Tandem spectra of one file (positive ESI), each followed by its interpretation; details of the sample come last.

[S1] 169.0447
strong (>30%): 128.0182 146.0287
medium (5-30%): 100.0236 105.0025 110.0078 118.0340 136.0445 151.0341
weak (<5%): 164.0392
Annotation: Likely magnesium adduct ion: MgC5H9N2O3+. Retention 0.5 min.

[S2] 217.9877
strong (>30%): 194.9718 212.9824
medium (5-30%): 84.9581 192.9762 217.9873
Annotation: Likely inorganic or metal-containing ion. Retention 0.6 min.

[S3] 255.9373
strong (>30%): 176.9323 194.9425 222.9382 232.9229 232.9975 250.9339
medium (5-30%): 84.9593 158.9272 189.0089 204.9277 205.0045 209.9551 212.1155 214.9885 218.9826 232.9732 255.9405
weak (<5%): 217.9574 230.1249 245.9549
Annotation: Likely inorganic or metal-containing ion. Retention 0.6 min.

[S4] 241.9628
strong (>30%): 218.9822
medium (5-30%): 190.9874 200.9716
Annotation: Likely inorganic or metal-containing ion. Retention 0.6 min.

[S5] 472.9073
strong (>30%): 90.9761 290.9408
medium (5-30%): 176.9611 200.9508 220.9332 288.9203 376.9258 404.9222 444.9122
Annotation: Likely inorganic or metal-containing ion. Retention 0.6 min.

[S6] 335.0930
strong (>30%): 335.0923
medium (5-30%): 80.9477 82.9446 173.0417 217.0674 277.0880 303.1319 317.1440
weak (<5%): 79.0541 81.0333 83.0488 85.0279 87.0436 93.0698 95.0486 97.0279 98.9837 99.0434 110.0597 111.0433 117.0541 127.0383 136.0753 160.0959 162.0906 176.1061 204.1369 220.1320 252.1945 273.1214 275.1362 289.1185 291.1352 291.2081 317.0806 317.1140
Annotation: Losses from the precursor: C6H10O5 to 173.0417. Fragments with one fitting formula: 127.0383 C6H7O3+, 117.0541 C5H9O3+, 111.0433 C6H7O2+, 110.0597 C6H8NO+, 99.0434 C5H7O2+, 97.0279 C5H5O2+, 95.0486 C6H7O+, 93.0698 C7H9+, 87.0436 C4H7O2+, 85.0279 C4H5O2+, 83.0488 C5H7O+, 81.0333 C5H5O+, 79.0541 C6H7+. Retention 0.7 min.

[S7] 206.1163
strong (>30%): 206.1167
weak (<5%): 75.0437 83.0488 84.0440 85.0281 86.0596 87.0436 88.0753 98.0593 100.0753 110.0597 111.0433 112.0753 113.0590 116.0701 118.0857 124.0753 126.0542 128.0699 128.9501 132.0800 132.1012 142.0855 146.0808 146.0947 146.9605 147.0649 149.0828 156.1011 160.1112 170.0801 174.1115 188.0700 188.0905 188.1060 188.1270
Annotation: Tentative composition C12H16NO2+. Possibly formed in the source. Retention 0.7 min.
Peak formulas, by exact mass: 75.0437: C3H7O2+ loss of C9H9N | 83.0488: C5H7O+ loss of C7H9NO | 84.0440: C4H6NO+ loss of C8H10O | 85.0281: C4H5O2+ loss of C8H11N | 86.0596: C4H8NO+ loss of C8H8O | 87.0436: C4H7O2+ loss of C8H9N | 88.0753: C4H10NO+ loss of C8H6O | 98.0593: C5H8NO+ loss of C7H8O | 100.0753: C5H10NO+ loss of C7H6O | 110.0597: C6H8NO+ loss of C6H8O | 111.0433: C6H7O2+ loss of C6H9N | 112.0753: C6H10NO+ loss of C6H6O | 113.0590: C6H9O2+ loss of C6H7N | 116.0701: C5H10NO2+ loss of C7H6 | 118.0857: C5H12NO2+ loss of C7H4 | 124.0753: C7H10NO+ loss of C5H6O | 126.0542: C6H8NO2+ loss of C6H8 | 128.0699: C6H10NO2+ loss of C6H6 | 132.0800: C9H10N+ loss of C3H6O2 | 142.0855: C7H12NO2+ loss of C5H4 | 146.0947: C10H12N+ loss of C2H4O2 | 149.0828: C9H11NO+• | 156.1011: C8H14NO2+ loss of C4H2 | 160.1112: C11H14N+ loss of CH2O2 | 188.1060: C12H14NO+ loss of H2O | 206.1167: C12H16NO2+ (precursor)

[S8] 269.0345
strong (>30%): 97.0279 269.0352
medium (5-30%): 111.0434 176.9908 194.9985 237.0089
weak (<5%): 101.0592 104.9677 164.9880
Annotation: Formula candidates: C16H10ClO2+, score 0.66; C15H10O3P+, score 0.25. Losses from the precursor: CH4O to 237.0089. Retention 0.8 min.

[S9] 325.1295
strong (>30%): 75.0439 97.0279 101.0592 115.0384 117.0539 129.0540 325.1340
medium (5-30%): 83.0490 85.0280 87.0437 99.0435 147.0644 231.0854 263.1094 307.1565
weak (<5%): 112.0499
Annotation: Formula candidates: C13H25O7S+, score 0.84. If right, neutral C13H24O7S, [M+H]+. Assuming C13H25O7S+: fragments: 231.0854 C10H15O6+, 147.0644 C6H11O4+, 129.0540 C6H9O3+, 117.0539 C5H9O3+, 115.0384 C5H7O3+, 101.0592 C5H9O2+, 99.0435 C5H7O2+, 97.0279 C5H5O2+, 87.0437 C4H7O2+, 85.0280 C4H5O2+, 83.0490 C5H7O+, 75.0439 C3H7O2+. Retention 0.8 min.

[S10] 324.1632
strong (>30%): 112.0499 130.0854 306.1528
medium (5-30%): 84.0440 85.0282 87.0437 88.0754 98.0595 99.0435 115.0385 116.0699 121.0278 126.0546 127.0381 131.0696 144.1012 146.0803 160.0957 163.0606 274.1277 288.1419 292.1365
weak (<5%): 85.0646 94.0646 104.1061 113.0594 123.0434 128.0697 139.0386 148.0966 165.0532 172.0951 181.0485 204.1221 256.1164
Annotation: Tentative composition C13H26NO8+. The call may need more than this one scan. Retention 0.8 min.
Peak formulas, by exact mass: 84.0440: C4H6NO+ | 85.0282: C4H5O2+ | 85.0646: C5H9O+ | 87.0437: C4H7O2+ | 88.0754: C4H10NO+ | 94.0646: C6H8N+ | 98.0595: C5H8NO+ | 99.0435: C5H7O2+ | 104.1061: C5H14NO+ | 113.0594: C6H9O2+ | 115.0385: C5H7O3+ | 116.0699: C5H10NO2+ | 121.0278: C7H5O2+ | 123.0434: C7H7O2+ | 126.0546: C6H8NO2+ loss of C7H18O6 | 127.0381: C6H7O3+ loss of C7H19NO5 | 128.0697: C6H10NO2+ loss of C7H16O6 | 130.0854: C6H12NO2+ loss of C7H14O6 | 131.0696: C6H11O3+ loss of C7H15NO5 | 139.0386: C7H7O3+ loss of C6H19NO5 | 144.1012: C7H14NO2+ loss of C6H12O6 | 146.0803: C6H12NO3+ loss of C7H14O5 | 148.0966: C6H14NO3+ loss of C7H12O5 | 160.0957: C7H14NO3+ loss of C6H12O5 | 165.0532: C9H9O3+ loss of C4H17NO5 | 172.0951: C8H14NO3+ loss of C5H12O5 | 204.1221: C9H18NO4+ loss of C4H8O4 | 256.1164: C12H18NO5+ loss of CH8O3 | 288.1419: C13H22NO6+ loss of 2 H2O | 292.1365: C12H22NO7+ loss of CH4O | 306.1528: C13H24NO7+ loss of H2O

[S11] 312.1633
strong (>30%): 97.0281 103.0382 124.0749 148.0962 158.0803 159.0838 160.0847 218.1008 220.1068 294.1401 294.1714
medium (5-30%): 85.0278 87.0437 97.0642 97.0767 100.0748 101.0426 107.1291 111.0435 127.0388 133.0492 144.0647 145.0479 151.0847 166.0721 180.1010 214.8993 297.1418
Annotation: Fragments with one fitting formula: 158.0803 C7H12NO3+, 148.0962 C6H14NO3+, 144.0647 C6H10NO3+, 133.0492 C5H9O4+, 124.0749 C7H10NO+, 111.0435 C6H7O2+, 103.0382 C4H7O3+, 100.0748 C5H10NO+, 97.0642 C6H9O+, 97.0281 C5H5O2+, 87.0437 C4H7O2+, 85.0278 C4H5O2+. Retention 0.8 min.

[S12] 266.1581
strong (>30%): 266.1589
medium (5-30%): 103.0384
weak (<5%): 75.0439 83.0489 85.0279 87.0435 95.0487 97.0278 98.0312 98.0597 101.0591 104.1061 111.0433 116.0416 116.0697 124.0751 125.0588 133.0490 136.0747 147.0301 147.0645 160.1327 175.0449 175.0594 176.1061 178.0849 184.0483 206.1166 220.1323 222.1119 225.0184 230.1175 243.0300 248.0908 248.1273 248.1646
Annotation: Tentative composition C11H24NO6+. This scan alone may not settle the call. Retention 0.9 min.
Peak formulas, by exact mass: 75.0439: C3H7O2+ loss of C8H17NO4 | 83.0489: C5H7O+ loss of C6H17NO5 | 85.0279: C4H5O2+ loss of C7H19NO4 | 87.0435: C4H7O2+ loss of C7H17NO4 | 95.0487: C6H7O+ loss of C5H17NO5 | 97.0278: C5H5O2+ loss of C6H19NO4 | 98.0597: C5H8NO+ loss of C6H16O5 | 101.0591: C5H9O2+ loss of C6H15NO4 | 103.0384: C4H7O3+ loss of C7H17NO3 | 104.1061: C5H14NO+ loss of C6H10O5 | 111.0433: C6H7O2+ loss of C5H17NO4 | 116.0697: C5H10NO2+ loss of C6H14O4 | 124.0751: C7H10NO+ loss of C4H14O5 | 125.0588: C7H9O2+ loss of C4H15NO4 | 133.0490: C5H9O4+ loss of C6H15NO2 | 136.0747: C8H10NO+ loss of C3H14O5 | 147.0645: C6H11O4+ loss of C5H13NO2 | 160.1327: C8H18NO2+ loss of C3H6O4 | 176.1061: C11H14NO+ loss of H10O5 | 178.0849: C10H12NO2+ loss of CH12O4 | 266.1589: C11H24NO6+ (precursor)

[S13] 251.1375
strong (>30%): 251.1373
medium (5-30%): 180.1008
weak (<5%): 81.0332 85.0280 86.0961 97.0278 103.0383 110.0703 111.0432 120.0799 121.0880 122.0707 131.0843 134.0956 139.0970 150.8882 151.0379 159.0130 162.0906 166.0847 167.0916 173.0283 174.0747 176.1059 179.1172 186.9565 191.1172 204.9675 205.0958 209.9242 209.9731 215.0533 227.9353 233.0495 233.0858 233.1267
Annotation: Tentative composition C13H19N2O3+. Another ion of the same compound would help confirm this. Retention 0.9 min.
Peak formulas, by exact mass: 81.0332: C5H5O+ loss of C8H14N2O2 | 85.0280: C4H5O2+ loss of C9H14N2O | 86.0961: C5H12N+ loss of C8H7NO3 | 97.0278: C5H5O2+ loss of C8H14N2O | 103.0383: C4H7O3+ loss of C9H12N2 | 111.0432: C6H7O2+ loss of C7H12N2O | 120.0799: C8H10N+ loss of C5H9NO3 | 121.0880: C8H11N+• | 131.0843: C10H11+ loss of C3H8N2O3 | 134.0956: C9H12N+ loss of C4H7NO3 | 151.0379: C8H7O3+ loss of C5H12N2 | 162.0906: C10H12NO+ loss of C3H7NO2 | 166.0847: C9H12NO2+ loss of C4H7NO | 176.1059: C11H14NO+ loss of C2H5NO2 | 179.1172: C10H15N2O+ loss of C3H4O2 | 180.1008: C10H14NO2+ loss of C3H5NO | 191.1172: C11H15N2O+ loss of C2H4O2 | 205.0958: C11H13N2O2+ loss of C2H6O | 233.1267: C13H17N2O2+ loss of H2O | 251.1373: C13H19N2O3+ (precursor)

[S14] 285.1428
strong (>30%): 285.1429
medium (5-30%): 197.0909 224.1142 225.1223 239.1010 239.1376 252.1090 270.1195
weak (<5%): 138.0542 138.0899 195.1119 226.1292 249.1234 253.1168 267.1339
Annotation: [M+H]+ of C13H20N2O5, probably Palythene, CC=CNC1=C(OC)C(=NCC(=O)O)CC(O)(CO)C1. Retention 0.9 min.
Peak formulas, by exact mass: 138.0542: C7H8NO2+ loss of C6H13NO3 | 138.0899: C8H12NO+ loss of C5H9NO4 | 195.1119: C10H15N2O2+ loss of C3H6O3 | 197.0909: C9H13N2O3+ loss of C4H8O2 | 224.1142: C11H16N2O3+• | 225.1223: C11H17N2O3+ (*N=C1CC(O)(CO)CC(NC=CC)=C1OC) | 226.1292: C11H18N2O3+• | 239.1010: C11H15N2O4+ loss of C2H6O | 239.1376: C12H19N2O3+ loss of CH2O2 | 252.1090: C12H16N2O4+• | 253.1168: C12H17N2O4+ loss of CH4O | 270.1195: C12H18N2O5+• | 285.1429: C13H21N2O5+ (precursor)
Structure candidates for C13H20N2O5 [M+H]+, most likely first: Palythene, CC=CNC1=C(OC)C(=NCC(=O)O)CC(O)(CO)C1: 76% | none of these: 24%

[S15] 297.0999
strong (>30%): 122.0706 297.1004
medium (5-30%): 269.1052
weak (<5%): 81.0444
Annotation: Tentative composition C12H17N4O3S+. Retention 0.9 min.
Peak formulas, by exact mass: 81.0444: C4H5N2+ | 122.0706: C6H8N3+ loss of C6H9NO3S | 269.1052: C11H17N4O2S+ loss of CO | 297.1004: C12H17N4O3S+ (precursor)

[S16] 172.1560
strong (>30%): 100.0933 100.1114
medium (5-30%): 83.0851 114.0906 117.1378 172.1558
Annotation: Fragments with one fitting formula: 117.1378 C6H17N2+, 114.0906 C6H12NO+, 100.1114 C6H14N+. Retention 0.9 min.

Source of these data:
Source given for the study: environmental samples
Mass spectrometer: Q Exactive
Preparation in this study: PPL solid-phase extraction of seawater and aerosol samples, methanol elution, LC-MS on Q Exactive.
This injection: extract: PPL solid-phase extraction, methanol elution; time: bloom 3; material: seawater dissolved organic matter
Project: IIN - MART2018 Sea Spray Aerosol
